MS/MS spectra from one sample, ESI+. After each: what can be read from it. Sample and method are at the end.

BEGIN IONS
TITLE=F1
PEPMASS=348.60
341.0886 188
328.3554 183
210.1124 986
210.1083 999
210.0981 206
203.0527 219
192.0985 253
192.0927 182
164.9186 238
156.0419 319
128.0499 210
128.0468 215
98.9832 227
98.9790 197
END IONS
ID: Small ions: 128.0499 C9H6N+. No confident formula. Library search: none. RT 1012 s.

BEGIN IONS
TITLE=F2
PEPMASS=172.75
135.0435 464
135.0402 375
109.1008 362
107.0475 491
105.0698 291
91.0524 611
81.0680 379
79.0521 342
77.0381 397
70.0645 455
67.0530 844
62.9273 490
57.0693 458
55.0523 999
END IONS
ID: No confident formula. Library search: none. RT 1012 s.

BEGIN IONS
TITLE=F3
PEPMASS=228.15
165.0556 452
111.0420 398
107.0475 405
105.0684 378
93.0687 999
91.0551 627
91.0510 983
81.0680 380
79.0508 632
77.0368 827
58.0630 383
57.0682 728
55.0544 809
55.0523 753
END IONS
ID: Small ions: 55.0544 C4H7+. No confident formula. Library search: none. RT 1012 s.

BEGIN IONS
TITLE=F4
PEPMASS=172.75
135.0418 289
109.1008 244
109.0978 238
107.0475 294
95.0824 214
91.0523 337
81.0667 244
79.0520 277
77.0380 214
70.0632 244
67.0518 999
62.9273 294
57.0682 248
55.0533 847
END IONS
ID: No confident formula. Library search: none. RT 1013 s.

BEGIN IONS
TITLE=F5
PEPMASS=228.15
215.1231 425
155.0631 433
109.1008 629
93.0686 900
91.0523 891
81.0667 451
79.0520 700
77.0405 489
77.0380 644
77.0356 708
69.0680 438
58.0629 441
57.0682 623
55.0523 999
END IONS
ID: No confident formula. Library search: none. RT 1013 s.

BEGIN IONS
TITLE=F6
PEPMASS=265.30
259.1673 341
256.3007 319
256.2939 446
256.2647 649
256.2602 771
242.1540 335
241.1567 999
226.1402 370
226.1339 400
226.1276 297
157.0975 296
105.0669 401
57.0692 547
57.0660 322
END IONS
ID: No confident formula. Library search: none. RT 1013 s.

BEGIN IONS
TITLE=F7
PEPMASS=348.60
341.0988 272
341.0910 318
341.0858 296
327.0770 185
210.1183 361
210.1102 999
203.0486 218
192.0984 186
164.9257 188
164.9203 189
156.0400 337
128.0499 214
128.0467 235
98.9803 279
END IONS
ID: Small ions: 128.0499 C9H6N+. No confident formula. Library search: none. RT 1013 s.

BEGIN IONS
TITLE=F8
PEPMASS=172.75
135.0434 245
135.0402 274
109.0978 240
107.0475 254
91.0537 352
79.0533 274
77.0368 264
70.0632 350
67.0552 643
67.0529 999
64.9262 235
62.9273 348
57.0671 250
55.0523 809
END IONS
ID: No confident formula. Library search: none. RT 1014 s.

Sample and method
Source given for the study: Water
Preparation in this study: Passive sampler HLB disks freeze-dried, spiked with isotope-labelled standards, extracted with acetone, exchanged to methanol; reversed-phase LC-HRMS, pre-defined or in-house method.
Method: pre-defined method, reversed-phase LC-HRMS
Material: drinking water passive sampler extract
Accession: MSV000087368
